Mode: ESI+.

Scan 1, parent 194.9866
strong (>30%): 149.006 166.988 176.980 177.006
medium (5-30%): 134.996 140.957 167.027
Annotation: Likely inorganic or metal-containing ion. This scan alone may not settle the call. Estimated probability 0.72. Eluted at 1.8 min.

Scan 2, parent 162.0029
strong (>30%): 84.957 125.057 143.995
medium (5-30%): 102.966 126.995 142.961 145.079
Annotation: Likely inorganic or metal-containing ion. This scan alone may not settle the call. Estimated probability 0.71. Eluted at 1.9 min.

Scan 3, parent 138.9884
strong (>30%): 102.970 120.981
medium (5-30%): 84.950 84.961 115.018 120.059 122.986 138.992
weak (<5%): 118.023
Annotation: Likely inorganic or metal-containing ion. This scan alone may not settle the call. Estimated probability 0.64. Eluted at 2.0 min.

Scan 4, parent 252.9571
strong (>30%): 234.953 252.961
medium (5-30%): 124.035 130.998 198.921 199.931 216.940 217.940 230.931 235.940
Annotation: Likely inorganic or metal-containing ion. This scan alone may not settle the call. Estimated probability 0.78. Eluted at 2.0 min.

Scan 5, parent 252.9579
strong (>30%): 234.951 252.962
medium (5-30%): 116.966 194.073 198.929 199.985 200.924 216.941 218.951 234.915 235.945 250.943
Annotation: Likely inorganic or metal-containing ion. Estimated probability 0.80. Eluted at 2.1 min.

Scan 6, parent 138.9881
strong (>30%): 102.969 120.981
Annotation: Likely inorganic or metal-containing ion. This scan alone may not settle the call. Estimated probability 0.78. Eluted at 2.1 min.

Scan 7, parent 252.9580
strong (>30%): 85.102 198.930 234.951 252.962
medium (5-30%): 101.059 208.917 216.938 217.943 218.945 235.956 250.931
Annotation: Likely inorganic or metal-containing ion. Estimated probability 0.80. Eluted at 2.1 min.

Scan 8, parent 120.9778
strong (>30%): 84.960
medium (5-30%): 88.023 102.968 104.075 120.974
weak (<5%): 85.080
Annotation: Likely inorganic or metal-containing ion. Estimated probability 0.80. Eluted at 2.2 min.

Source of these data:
Instrument: maXis
Study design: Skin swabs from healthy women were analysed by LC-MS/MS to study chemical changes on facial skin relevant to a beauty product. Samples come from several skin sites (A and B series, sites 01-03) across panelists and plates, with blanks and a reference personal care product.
Run type: pooled QC
Method: C18 reverse phase, ESI positive, maXis
Dataset: Shiseido skin samples
Keywords: skin, beauty products
